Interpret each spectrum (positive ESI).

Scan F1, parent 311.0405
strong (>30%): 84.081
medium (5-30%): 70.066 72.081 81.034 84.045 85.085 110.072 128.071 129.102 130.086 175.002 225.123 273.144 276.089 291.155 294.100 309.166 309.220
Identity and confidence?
Low-mass fragments fit 84.081 C5H10N+, 84.045 C4H6NO+, 81.034 C5H5O+, 72.081 C4H10N+, 70.066 C4H8N+. No formula scored well. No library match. Eluted at 0.4 min.

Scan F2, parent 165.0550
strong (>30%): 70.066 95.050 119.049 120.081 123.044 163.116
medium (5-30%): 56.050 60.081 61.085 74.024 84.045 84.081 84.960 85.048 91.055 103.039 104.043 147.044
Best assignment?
Losses from the precursor: H2O to 147.044, C2H2O to 123.044, CH2O2 to 119.049, C2H2O3 to 91.055. Low-mass fragments fit 91.055 C7H7+, 84.045 C4H6NO+, 60.081 C3H10N+, 56.050 C3H6N+. No formula scored well. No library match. Eluted at 0.4 min.

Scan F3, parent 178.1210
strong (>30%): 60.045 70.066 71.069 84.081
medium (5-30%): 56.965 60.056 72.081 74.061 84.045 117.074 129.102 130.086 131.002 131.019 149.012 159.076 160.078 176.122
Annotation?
Low-mass fragments fit 84.081 C5H10N+, 84.045 C4H6NO+, 74.061 C3H8NO+, 72.081 C4H10N+, 70.066 C4H8N+, 60.045 C2H6NO+. No formula scored well. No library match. Eluted at 0.4 min.

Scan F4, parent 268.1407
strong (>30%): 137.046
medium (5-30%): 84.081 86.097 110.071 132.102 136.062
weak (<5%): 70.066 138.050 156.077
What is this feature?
Likely formula C11H17N5O3 ([M+H]+, ion C11H18N5O3+). Class: Carboxylic acids and derivatives. This scan alone may not settle the call. (p = 0.82). Eluted at 0.4 min.
Peak assignments: 70.066 C4H8N+ loss of C7H10N4O3 | 84.081 C5H10N+ loss of C6H8N4O3 | 86.097 C5H12N+ loss of C6H6N4O3 | 110.071 C5H8N3+ loss of C6H10N2O3 | 132.102 C6H14NO2+ loss of C5H4N4O | 136.062 C5H6N5+ loss of C6H12O3 | 137.046 C5H5N4O+ loss of C6H13NO2 | 156.077 C6H10N3O2+ loss of C5H8N2O

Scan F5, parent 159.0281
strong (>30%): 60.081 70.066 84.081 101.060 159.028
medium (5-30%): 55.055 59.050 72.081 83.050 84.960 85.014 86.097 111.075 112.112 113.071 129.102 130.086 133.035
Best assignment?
Low-mass fragments fit 83.050 C5H7O+, 59.050 C3H7O+, 55.055 C4H7+. No formula scored well. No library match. Eluted at 0.4 min.

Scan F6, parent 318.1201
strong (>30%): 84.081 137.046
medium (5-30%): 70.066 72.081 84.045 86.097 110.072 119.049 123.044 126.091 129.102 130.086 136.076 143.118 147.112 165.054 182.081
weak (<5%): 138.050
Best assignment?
Low-mass fragments fit 147.112 C6H15N2O2+, 86.097 C5H12N+, 84.081 C5H10N+, 84.045 C4H6NO+, 72.081 C4H10N+, 70.066 C4H8N+. Ranked ion formulas (unconfirmed): C14H16N5O4+, score 0.30. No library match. Eluted at 0.4 min.

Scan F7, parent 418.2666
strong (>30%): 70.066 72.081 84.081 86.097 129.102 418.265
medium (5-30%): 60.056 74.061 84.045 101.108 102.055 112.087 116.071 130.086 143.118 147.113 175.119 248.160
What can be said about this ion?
Tentative composition C18H36N5O6+. (p = 0.59). Eluted at 0.4 min.
Peak assignments: 70.066 C4H8N+ | 72.081 C4H10N+ | 74.061 C3H8NO+ | 84.045 C4H6NO+ | 84.081 C5H10N+ | 86.097 C5H12N+ | 101.108 C5H13N2+ | 102.055 C4H8NO2+ | 112.087 C5H10N3+ | 116.071 C5H10NO2+ | 129.102 C6H13N2O+ | 130.086 C6H12NO2+ | 143.118 C7H15N2O+ | 147.113 C6H15N2O2+ | 175.119 C6H15N4O2+ | 248.160 C10H22N3O4+ loss of C8H14N2O2 | 418.265 precursor

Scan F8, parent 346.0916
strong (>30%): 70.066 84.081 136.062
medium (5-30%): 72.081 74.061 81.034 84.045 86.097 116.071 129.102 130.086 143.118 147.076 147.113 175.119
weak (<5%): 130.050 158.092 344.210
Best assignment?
Likely formula C11H16N5O6P ([M+H]+, ion C11H17N5O6P+). Class: Purine nucleotides. This scan alone may not settle the call. (p = 0.91). Eluted at 0.5 min.
Peak assignments: 70.066 C4H8N+ | 72.081 C4H10N+ | 74.061 C3H8NO+ | 81.034 C5H5O+ | 84.045 C4H6NO+ | 84.081 C5H10N+ | 86.097 C5H12N+ | 116.071 C5H10NO2+ | 129.102 C6H13N2O+ | 130.050 C5H8NO3+ | 130.086 C6H12NO2+ | 136.062 C5H6N5+ | 143.118 C7H15N2O+ | 147.076 C5H11N2O3+ loss of C6H6N3O3P | 158.092 C6H12N3O2+ loss of C5H5N2O4P
Chance of each structure for C11H16N5O6P [M+H]+: COP(=O)(O)OCC1OC(n2cnc3c(N)ncnc32)CC1O: 0.12 | COC1CC(n2cnc3c(N)ncnc32)OC1COP(=O)(O)O: 0.12 | something else: 0.76

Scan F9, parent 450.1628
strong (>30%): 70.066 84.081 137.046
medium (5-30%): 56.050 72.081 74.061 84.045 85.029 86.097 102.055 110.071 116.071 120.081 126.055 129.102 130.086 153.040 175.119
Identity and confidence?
Low-mass fragments fit 120.081 C8H10N+, 116.071 C5H10NO2+, 102.055 C4H8NO2+, 86.097 C5H12N+, 85.029 C4H5O2+, 84.081 C5H10N+, 84.045 C4H6NO+, 74.061 C3H8NO+, 72.081 C4H10N+, 70.066 C4H8N+, 56.050 C3H6N+. No formula scored well. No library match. Eluted at 0.5 min.

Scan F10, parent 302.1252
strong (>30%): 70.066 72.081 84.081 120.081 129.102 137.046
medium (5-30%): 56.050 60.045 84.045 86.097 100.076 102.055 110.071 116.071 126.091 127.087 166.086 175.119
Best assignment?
Low-mass fragments fit 120.081 C8H10N+, 116.071 C5H10NO2+, 102.055 C4H8NO2+, 86.097 C5H12N+, 84.081 C5H10N+, 84.045 C4H6NO+, 72.081 C4H10N+, 70.066 C4H8N+, 60.045 C2H6NO+, 56.050 C3H6N+. No formula scored well. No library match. Eluted at 0.5 min.

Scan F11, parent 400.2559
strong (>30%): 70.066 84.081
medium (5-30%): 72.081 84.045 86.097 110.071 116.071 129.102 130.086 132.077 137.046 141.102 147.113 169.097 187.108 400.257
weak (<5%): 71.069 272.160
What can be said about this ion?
Likely formula C18H33N5O5 ([M+H]+, ion C18H34N5O5+). (p = 0.75). Eluted at 0.5 min.
Peak assignments: 70.066 C4H8N+ | 72.081 C4H10N+ | 84.045 C4H6NO+ | 84.081 C5H10N+ | 86.097 C5H12N+ | 110.071 C5H8N3+ | 116.071 C5H10NO2+ | 129.102 C6H13N2O+ | 130.086 C6H12NO2+ | 132.077 C4H10N3O2+ | 141.102 C7H13N2O+ | 147.113 C6H15N2O2+ | 169.097 C8H13N2O2+ | 187.108 C8H15N2O3+ | 272.160 C12H22N3O4+ loss of C6H12N2O | 400.257 precursor
Chance of each structure for C18H33N5O5 [M+H]+: CC(C)C(NC(=O)CNC(=O)C1CCCN1)C(=O)NC(CCCCN)C(=O)O (in silico): 0.09 | CC(C)C(NC(=O)C1CCCN1C(=O)CN)C(=O)NC(CCCCN)C(=O)O (in silico): 0.04 | something else: 0.87

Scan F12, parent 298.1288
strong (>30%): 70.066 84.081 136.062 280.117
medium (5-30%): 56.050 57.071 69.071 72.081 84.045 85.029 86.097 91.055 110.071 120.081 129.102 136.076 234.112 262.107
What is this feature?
Tentative composition C14H20NO6+. This scan alone may not settle the call. (p = 0.80). Eluted at 0.5 min.
Peak assignments: 56.050 C3H6N+ | 57.071 C4H9+ | 69.071 C5H9+ | 70.066 C4H8N+ | 72.081 C4H10N+ | 84.045 C4H6NO+ | 84.081 C5H10N+ | 85.029 C4H5O2+ | 86.097 C5H12N+ | 91.055 C7H7+ | 120.081 C8H10N+ loss of C6H10O6 | 136.062 C4H10NO4+ loss of C10H10O2 | 136.076 C8H10NO+ loss of C6H10O5 | 234.112 C13H16NO3+ loss of CH2O2 + H2O | 262.107 C14H16NO4+ loss of 2 H2O | 280.117 C14H18NO5+ loss of H2O

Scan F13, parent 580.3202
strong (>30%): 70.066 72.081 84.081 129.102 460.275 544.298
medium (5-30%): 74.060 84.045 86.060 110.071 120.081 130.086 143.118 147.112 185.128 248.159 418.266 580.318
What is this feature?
Losses from the precursor: 2 H2O to 544.298, C6H10O5 to 418.266. Low-mass fragments fit 147.112 C6H15N2O2+, 120.081 C8H10N+, 86.060 C4H8NO+, 84.081 C5H10N+, 84.045 C4H6NO+, 74.060 C3H8NO+, 72.081 C4H10N+, 70.066 C4H8N+. Ranked ion formulas (unconfirmed): C33H46N3O4S+, score 0.18. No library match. Eluted at 0.5 min.

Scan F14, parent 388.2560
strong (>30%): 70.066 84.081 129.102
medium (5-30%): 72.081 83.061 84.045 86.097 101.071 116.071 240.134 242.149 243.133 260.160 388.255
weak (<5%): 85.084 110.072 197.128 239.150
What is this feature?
Likely formula C17H33N5O5 ([M+H]+, ion C17H34N5O5+). Class: Polypeptides. (p = 0.93). Eluted at 0.6 min.
Peak assignments: 70.066 C4H8N+ | 72.081 C4H10N+ | 83.061 C4H7N2+ | 84.045 C4H6NO+ | 84.081 C5H10N+ | 86.097 C5H12N+ | 101.071 C4H9N2O+ | 116.071 C5H10NO2+ | 129.102 C6H13N2O+ | 197.128 C10H17N2O2+ loss of C7H17N3O3 | 239.150 C11H19N4O2+ loss of C6H15NO3 | 240.134 C11H18N3O3+ loss of C6H16N2O2 | 242.149 C11H20N3O3+ loss of C6H14N2O2 | 260.160 C11H22N3O4+ loss of C6H12N2O | 388.255 precursor
Chance of each structure for C17H33N5O5 [M+H]+: glutaminylisoleucyllysine, CCC(C)C(NC(=O)C(N)CCC(N)=O)C(=O)NC(CCCCN)C(=O)O: 0.16 | glutaminylleucyllysine, CC(C)CC(NC(=O)C(N)CCC(N)=O)C(=O)NC(CCCCN)C(=O)O: 0.14 | something else: 0.70

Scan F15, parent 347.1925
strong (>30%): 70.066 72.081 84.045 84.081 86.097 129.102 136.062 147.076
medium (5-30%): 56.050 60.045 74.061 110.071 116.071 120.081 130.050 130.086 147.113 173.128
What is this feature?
Tentatively Gln-Leu-Ser, CC(C)CC(NC(=O)C(N)CCC(N)=O)C(=O)NC(CO)C(=O)O or a related isomer (C14H26N4O6, [M+H]+). (p = 0.51). Eluted at 0.6 min.
Peak assignments: 56.050 C3H6N+ | 60.045 C2H6NO+ | 70.066 C4H8N+ | 72.081 C4H10N+ | 74.061 C3H8NO+ | 84.045 C4H6NO+ | 84.081 C5H10N+ | 86.097 C5H12N+ | 110.071 C5H8N3+ | 116.071 C5H10NO2+ | 120.081 C8H10N+ | 129.102 C6H13N2O+ | 130.050 C5H8NO3+ | 130.086 C6H12NO2+ | 136.062 C4H10NO4+ | 147.076 C5H11N2O3+ | 147.113 C6H15N2O2+ | 173.128 C8H17N2O2+ loss of C6H10N2O4

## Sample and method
Source: Mus musculus
Mass spectrometer: Q Exactive Plus
Run details: health: acute Chagas disease (T. cruzi infected); intestine segment position: A; treatment: carnitine; time: 10 days of treatment; material: large intestine tissue
Dataset: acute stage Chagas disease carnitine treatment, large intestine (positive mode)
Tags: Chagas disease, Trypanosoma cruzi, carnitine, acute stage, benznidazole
